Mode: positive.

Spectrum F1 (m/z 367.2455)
147.115 24 C11H15+
159.118 27 C12H15+
161.097 51 C11H13O+
173.134 22
175.113 42
177.127 17 C12H17O+
183.116 21 C14H15+
189.130 21
253.195 100 C19H25+
271.204 99 C19H27O+ (loss of C2H8O4)
283.202 18
295.206 35 C21H27O+ (loss of H8O4)
313.216 17 C21H29O2+ (loss of 3 H2O)
331.221 58
Annotation: [M+H]+ of C21H34O5; best candidate, uncertain: Cortolone, CC12CCC(O)CC1CCC1C2C(=O)CC2(C)C1CCC2(O)C(O)CO. (p = 0.53). Retention time: 245 s.
Structure candidates for C21H34O5 [M+H]+, most likely first: Cortolone, CC12CCC(O)CC1CCC1C2C(=O)CC2(C)C1CCC2(O)C(O)CO, p=53% | not listed, p=47%

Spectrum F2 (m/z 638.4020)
184.073 100
185.073 8
317.207 27 C20H29O3+
318.207 9 C19H28NO3+
319.198 3
337.203 10
338.204 3
339.189 14
340.193 5
343.217 5
345.200 9
349.238 7 C21H33O4+
355.211 4 C19H31O6+
357.193 3
Annotation: Tentatively the lipid PC 23:1;O2 (C31H60NO10P, [M+H]+). (p = 0.76). Retention time: 375 s.

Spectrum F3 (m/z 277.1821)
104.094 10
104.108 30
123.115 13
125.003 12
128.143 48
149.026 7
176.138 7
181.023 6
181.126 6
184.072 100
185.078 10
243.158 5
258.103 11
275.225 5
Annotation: Small ions: 104.108 C5H14NO+. Often a marker: 104.108 (choline); isomers are possible. No formula scored well. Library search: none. Retention time: 237 s.

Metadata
Source given for the study: animalia
Mass spectrometer: maXis
Preparation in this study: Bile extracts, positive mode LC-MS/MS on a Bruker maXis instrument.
Material: bile
Method: positive mode LC-MS/MS, maXis
Data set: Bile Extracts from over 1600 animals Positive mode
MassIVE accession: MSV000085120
